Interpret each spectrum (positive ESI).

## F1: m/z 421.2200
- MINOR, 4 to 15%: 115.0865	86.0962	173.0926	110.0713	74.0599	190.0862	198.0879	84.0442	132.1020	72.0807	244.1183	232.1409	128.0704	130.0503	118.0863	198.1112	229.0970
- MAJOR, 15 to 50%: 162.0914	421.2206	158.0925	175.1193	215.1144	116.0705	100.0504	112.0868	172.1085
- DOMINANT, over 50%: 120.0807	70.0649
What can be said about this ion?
Peaks explained: 215.1144 C8H15N4O3+, 175.1193 C6H15N4O2+, 162.0914 C10H12NO+, 158.0925 C6H12N3O2+, 120.0807 C8H10N+, 70.0649 C4H8N+. Best ion formula, uncertain: C19H29N6O5+. Likely class: Polypeptides. RT 181 s.

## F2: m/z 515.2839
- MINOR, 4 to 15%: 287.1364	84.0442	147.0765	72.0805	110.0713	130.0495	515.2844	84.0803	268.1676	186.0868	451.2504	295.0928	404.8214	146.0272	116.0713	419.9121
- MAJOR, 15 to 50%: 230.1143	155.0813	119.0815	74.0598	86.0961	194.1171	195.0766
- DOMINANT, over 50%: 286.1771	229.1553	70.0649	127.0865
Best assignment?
Best ion formula, uncertain: C22H39N6O8+. RT 183 s.

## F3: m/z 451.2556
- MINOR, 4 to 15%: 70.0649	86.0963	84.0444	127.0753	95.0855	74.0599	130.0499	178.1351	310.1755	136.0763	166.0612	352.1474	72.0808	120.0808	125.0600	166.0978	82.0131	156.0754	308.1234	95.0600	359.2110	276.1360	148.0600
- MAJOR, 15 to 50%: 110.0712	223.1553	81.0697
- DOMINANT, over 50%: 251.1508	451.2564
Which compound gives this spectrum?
Candidate ion formulas, none certain: C22H35N4O6+ (score 0.25, explains 92%). Small ions: 110.0712 C5H8N3+, 81.0697 C6H9+, 70.0649 C4H8N+. Often a marker: 110.0712 (histidine immonium); isomers are possible. RT 182 s.

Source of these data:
Organism: Amycolatopsis japonicum
MS platform: Orbitrap ID-X
Preparation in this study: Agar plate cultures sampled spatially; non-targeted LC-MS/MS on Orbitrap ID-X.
Setting: agar plate
Genotype: EDDS gene deletion mutant
Dataset: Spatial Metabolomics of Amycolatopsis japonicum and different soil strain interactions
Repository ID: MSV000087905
